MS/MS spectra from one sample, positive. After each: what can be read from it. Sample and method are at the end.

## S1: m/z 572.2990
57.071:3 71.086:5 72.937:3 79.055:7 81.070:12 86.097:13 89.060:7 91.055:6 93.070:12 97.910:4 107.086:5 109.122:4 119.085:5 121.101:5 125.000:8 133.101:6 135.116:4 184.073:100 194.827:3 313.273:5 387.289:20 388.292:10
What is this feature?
Probably LPS 22:5, C28H46NO9P, as [M+H]+. A better scan would help confirm this. RT = 316 s

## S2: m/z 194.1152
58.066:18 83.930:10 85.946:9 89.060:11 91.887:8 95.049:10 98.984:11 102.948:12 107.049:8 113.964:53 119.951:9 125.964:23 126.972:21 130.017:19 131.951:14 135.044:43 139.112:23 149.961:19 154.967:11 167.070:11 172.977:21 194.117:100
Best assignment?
Reads as inorganic or metal-containing ion. A better scan would help confirm this. RT = 317 s

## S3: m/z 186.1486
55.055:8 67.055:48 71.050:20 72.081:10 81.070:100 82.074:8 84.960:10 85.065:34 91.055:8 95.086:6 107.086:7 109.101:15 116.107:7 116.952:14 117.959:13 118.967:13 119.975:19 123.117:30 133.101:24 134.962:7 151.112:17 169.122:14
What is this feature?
C10H20NO2+; most likely C10H16O2 as [M+NH4]+. No structure assigned. RT = 317 s

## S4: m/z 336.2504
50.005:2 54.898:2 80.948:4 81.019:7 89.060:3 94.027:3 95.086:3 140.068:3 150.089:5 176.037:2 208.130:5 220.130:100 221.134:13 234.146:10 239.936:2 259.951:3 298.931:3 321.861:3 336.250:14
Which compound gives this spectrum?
C18H35NNaO3+; most likely C18H35NO3 as [M+Na]+. No structure assigned. A better scan would help confirm this. RT = 317 s

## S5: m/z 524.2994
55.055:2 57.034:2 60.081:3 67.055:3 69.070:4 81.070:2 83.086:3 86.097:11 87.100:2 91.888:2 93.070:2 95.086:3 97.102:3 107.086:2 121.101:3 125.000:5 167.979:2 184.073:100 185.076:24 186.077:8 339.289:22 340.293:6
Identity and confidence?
A weak lead: PC 16:1;O, C24H46NO9P, [M+H]+. RT = 318 s

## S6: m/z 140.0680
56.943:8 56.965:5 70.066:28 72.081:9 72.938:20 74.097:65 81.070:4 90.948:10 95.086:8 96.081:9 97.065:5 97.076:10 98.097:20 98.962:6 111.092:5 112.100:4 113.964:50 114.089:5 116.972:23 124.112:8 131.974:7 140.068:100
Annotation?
Ion formula probably C5H11NNaO2+. Possibly formed in the source. RT = 318 s

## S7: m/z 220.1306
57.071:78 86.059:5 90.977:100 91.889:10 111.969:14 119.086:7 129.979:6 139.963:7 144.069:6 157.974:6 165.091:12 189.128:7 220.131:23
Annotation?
Reads as inorganic or metal-containing ion. A better scan would help confirm this. RT = 318 s

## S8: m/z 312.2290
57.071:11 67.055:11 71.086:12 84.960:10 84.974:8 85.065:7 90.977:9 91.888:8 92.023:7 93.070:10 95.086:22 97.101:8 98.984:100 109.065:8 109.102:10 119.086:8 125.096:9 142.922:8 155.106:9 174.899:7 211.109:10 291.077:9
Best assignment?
C14H35NO4P+; most likely C14H31O4P as [M+NH4]+. No structure assigned. Likely class: Organic phosphoric acids and derivatives. A better scan would help confirm this. RT = 318 s.
Candidates for C14H31O4P [M+NH4]+, with the chance of each: 0.19 dibutyl hexyl phosphate, CCCCCCOP(=O)(OCCCC)OCCCC; 0.81 other

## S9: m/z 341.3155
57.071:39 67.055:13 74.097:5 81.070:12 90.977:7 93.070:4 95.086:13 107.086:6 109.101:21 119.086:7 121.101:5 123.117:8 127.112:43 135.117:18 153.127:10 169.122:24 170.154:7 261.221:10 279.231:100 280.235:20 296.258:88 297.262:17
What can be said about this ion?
Ion formula probably C20H41N2O2+. RT = 320 s

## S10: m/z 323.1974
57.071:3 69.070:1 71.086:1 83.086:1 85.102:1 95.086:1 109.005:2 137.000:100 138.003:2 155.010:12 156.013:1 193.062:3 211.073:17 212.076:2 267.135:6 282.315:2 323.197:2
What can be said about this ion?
Likely butyl 3-dibutoxyphosphorylpropanoate, CCCCOC(=O)CCP(=O)(OCCCC)OCCCC (C15H31O5P, [M+H]+). Likely class: Organic phosphonic acids and derivatives. RT = 320 s.
Candidates for C15H31O5P [M+H]+, with the chance of each: 0.73 butyl 3-dibutoxyphosphorylpropanoate, CCCCOC(=O)CCP(=O)(OCCCC)OCCCC; 0.27 other

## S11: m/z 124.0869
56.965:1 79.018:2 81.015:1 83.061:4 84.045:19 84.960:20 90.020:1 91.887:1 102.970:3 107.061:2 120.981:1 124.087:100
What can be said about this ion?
Ion formula probably C6H10N3+. A better scan would help confirm this. RT = 320 s

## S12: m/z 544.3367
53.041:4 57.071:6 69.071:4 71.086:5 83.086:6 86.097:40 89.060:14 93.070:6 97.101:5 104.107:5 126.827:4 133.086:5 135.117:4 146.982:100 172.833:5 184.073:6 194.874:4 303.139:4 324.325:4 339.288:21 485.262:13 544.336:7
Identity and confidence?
Probably LPC 18:1, C26H52NO7P, as [M+Na]+. RT = 321 s

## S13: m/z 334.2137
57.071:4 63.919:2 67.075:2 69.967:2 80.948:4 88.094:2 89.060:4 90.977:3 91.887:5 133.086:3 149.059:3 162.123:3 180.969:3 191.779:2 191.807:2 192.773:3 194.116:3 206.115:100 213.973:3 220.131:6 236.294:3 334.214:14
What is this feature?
Ion formula probably C18H33KNO2+. This ion alone may not settle the call. Some main peaks are unassigned, so the spectrum may be mixed. RT = 323 s

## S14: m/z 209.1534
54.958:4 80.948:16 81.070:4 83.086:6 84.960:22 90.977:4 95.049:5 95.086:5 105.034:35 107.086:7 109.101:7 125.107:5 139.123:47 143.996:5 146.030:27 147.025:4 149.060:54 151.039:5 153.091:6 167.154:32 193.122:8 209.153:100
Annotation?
Ion formula probably C13H21O2+. A better scan would help confirm this. Some main peaks are unassigned, so the spectrum may be mixed. RT = 323 s

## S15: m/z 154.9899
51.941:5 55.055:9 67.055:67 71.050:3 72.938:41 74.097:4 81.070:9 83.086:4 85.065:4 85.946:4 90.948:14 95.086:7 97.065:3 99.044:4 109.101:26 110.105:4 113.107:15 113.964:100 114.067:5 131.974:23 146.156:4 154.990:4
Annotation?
Reads as iron adduct ion (FeC4H7N2O+). RT = 324 s

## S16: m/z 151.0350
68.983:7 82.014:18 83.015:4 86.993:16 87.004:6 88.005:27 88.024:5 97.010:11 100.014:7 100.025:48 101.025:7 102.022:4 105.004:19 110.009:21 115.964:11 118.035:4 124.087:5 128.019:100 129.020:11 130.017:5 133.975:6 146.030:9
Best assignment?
Reads as magnesium adduct ion (MgC5H7N2O2+). A better scan would help confirm this. RT = 333 s

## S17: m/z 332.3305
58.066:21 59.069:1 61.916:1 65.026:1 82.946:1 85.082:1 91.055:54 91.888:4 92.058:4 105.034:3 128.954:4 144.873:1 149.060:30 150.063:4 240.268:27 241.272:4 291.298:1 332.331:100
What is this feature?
[M]+ of C23H42N; probably Benzyl-dimethyl-tetradecylammonium, CCCCCCCCCCCCCC[N+](C)(C)Cc1ccccc1 or a near isomer. Likely class: Benzene and substituted derivatives. A better scan would help confirm this. RT = 334 s.
Candidates for C23H42N [M]+, with the chance of each: 0.90 Benzyl-dimethyl-tetradecylammonium, CCCCCCCCCCCCCC[N+](C)(C)Cc1ccccc1; 0.10 other

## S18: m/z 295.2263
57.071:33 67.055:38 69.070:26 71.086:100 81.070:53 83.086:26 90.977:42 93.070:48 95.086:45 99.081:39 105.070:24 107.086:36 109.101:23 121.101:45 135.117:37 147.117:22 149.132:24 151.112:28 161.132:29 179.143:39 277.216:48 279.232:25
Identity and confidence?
C18H31O3+; most likely C18H30O3 as [M+H]+. No structure assigned. Likely class: Fatty Acyls. RT = 334 s

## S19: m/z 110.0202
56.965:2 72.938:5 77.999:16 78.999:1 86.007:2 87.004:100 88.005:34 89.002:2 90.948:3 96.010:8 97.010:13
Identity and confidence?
Reads as magnesium adduct ion (MgC2H4N3O+). A better scan would help confirm this. RT = 334 s

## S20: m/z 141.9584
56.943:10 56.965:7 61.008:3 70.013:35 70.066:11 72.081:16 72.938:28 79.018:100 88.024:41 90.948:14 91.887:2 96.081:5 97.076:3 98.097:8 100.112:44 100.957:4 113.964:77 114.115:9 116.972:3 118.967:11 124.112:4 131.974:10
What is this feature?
Reads as iron adduct ion (FeC3H4NO2+). A better scan would help confirm this. RT = 335 s

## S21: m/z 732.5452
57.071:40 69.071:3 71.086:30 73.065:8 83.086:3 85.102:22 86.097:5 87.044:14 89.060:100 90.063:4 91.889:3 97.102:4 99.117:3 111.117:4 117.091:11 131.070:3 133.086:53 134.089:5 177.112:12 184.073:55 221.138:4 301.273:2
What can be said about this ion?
Fragments with one fitting formula: 133.086 C6H13O3+, 117.091 C6H13O2+, 89.060 C4H9O2+, 87.044 C4H7O2+, 85.102 C6H13+. Commonly read as 133.086 (polyethylene glycol unit), 89.060 (polyethylene glycol unit), though other structures fit. RT = 335 s

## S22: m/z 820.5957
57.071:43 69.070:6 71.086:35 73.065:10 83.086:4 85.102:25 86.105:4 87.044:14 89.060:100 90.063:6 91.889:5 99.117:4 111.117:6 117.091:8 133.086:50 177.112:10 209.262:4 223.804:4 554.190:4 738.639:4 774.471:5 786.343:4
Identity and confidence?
C40H86NO15+; most likely C40H82O15 as [M+NH4]+. No structure assigned. RT = 336 s.
Candidates for C40H82O15 [M+NH4]+, with the chance of each: 0.30 CCCCCCCCCCCCOCCOCCOCCOCCOCCOCCOCCOCCOCCOCCOCCOCCOCCOCCO; 0.70 other

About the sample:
Source: Homo sapiens
Instrument: Q Exactive
Study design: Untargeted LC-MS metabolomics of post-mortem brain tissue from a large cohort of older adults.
Material: brain tissue
Study: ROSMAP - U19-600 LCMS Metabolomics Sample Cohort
